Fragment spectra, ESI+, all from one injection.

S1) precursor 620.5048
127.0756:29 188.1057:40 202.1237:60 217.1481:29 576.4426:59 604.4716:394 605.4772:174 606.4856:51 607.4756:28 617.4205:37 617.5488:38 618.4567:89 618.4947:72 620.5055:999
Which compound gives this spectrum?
Tentative formulas, best first: C41H66NO3+ 0.45. Small ions: 127.0756 C7H11O2+. Eluted at 14.4 min.

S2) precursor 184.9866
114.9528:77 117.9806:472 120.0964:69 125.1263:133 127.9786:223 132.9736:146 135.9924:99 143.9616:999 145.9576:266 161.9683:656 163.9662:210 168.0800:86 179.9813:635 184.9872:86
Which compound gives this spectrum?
Reads as inorganic or metal-containing ion. Eluted at 14.2 min.

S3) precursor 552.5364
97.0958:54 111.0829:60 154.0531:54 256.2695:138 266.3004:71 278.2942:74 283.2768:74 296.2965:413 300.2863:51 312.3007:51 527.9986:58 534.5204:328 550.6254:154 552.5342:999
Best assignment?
The ion is C35H70NO3+. Eluted at 14.4 min.

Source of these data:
Sample origin: Mus musculus
Instrument: maXis
Material: feces
Treatment: normal chow diet
Antibiotics: none
Time: 6 months
Health: no IgA
Method: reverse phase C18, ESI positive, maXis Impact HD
Genotype: Iga knockout
Strain: C57Bl/6
Extract: ethanol-water (9:1)
Data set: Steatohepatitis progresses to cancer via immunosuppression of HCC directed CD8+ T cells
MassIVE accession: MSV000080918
